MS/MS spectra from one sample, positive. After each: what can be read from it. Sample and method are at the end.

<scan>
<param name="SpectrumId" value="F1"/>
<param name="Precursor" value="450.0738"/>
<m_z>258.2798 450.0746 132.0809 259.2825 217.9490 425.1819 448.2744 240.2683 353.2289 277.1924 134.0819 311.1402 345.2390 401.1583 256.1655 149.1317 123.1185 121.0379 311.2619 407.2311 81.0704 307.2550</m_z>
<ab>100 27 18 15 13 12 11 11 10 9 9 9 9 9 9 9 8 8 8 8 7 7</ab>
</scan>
Low-mass fragments fit 149.1317 C11H17+, 132.0809 C9H10N+. tR 5.9 min.

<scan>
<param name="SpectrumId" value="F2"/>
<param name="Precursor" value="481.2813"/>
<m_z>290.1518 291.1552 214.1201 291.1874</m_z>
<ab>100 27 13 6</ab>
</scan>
Likely Elacestrant, CCNCCc1ccc(CN(CC)c2cc(OC)ccc2C2CCc3cc(O)ccc3C2)cc1 (C30H38N2O2, [M+Na]+). This ion alone may not settle the call. tR 5.4 min.
Peaks: 214.1201: C12H17NNaO+

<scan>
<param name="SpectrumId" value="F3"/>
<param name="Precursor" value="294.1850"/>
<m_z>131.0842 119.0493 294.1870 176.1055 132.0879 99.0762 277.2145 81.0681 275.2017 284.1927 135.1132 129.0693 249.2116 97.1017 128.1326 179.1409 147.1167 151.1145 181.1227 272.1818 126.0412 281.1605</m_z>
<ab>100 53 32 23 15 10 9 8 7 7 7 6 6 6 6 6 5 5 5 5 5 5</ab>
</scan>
Likely formula C20H23NO ([M+H]+, ion C20H24NO+). tR 5.8 min.
Peaks: 97.1017: C7H13+ | 119.0493: C8H7O+ | 129.0693: C10H9+ | 131.0842: C10H11+ | 147.1167: C11H15+ | 176.1055: C11H14NO+ | 294.1870: precursor

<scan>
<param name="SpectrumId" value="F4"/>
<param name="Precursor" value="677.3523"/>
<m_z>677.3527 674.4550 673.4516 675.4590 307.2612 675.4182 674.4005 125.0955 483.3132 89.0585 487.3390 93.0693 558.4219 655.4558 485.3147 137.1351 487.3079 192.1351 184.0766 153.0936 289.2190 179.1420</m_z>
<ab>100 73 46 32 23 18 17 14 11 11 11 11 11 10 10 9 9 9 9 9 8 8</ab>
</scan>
Low-mass fragments fit 125.0955 C8H13O+, 93.0693 C7H9+. tR 6.0 min.

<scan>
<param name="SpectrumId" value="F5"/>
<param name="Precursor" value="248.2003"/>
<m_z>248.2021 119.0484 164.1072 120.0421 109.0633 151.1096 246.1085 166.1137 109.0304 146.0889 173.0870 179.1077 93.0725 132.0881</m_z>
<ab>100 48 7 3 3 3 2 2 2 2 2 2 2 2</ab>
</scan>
Tentative formulas, best first: C16H26NO+ (score 0.16, explains 25%). tR 5.8 min.

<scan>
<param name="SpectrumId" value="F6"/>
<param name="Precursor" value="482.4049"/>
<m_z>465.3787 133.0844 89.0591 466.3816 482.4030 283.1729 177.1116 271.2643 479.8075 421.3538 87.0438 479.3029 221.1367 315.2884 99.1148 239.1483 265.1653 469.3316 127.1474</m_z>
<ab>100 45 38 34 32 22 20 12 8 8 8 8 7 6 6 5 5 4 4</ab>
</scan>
Likely formula C25H52O7 ([M+NH4]+, ion C25H56NO7+). Class: Organooxygen compounds. tR 6.8 min.
Chance of each structure for C25H52O7 [M+NH4]+: CCCCCCCCCCCCCOCCOCCOCCOCCOCCOCCO 33% | CC(C)CCCCCCCCCCOCCOCCOCCOCCOCCOCCO 15% | not listed 52%
Peaks: 87.0438: C4H7O2+ | 127.1474: C9H19+ | 239.1483: C10H23O6+ | 283.1729: C12H27O7+ | 465.3787: C25H53O7+

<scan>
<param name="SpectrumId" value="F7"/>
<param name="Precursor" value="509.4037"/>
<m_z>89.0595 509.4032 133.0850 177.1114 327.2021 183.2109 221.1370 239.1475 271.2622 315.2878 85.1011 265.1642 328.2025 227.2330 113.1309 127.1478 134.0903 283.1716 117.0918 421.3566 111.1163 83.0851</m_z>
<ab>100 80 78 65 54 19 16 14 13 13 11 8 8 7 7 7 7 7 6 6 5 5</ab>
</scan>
Likely formula C27H56O8 ([M+H]+, ion C27H57O8+). tR 6.8 min.
Chance of each structure for C27H56O8 [M+H]+: CCCCCCCCCCCCCOCCOCCOCCOCCOCCOCCOCCO 27% | CC(C)CCCCCCCCCCOCCOCCOCCOCCOCCOCCOCCO 11% | not listed 62%
Peaks: 83.0851: C6H11+ | 85.1011: C6H13+ | 111.1163: C8H15+ | 127.1478: C9H19+ | 183.2109: C13H27+ | 239.1475: C10H23O6+ | 265.1642: C12H25O6+ | 271.2622: C17H35O2+ | 315.2878: C19H39O3+ | 509.4032: precursor

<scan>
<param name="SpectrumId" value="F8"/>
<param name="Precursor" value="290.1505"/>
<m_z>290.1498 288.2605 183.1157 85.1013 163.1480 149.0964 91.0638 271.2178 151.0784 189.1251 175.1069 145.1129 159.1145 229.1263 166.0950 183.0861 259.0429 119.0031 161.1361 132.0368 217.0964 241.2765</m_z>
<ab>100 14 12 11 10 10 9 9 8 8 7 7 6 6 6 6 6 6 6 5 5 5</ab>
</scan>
Tentative composition C18H21NNaO+. This ion alone may not settle the call. tR 5.4 min.
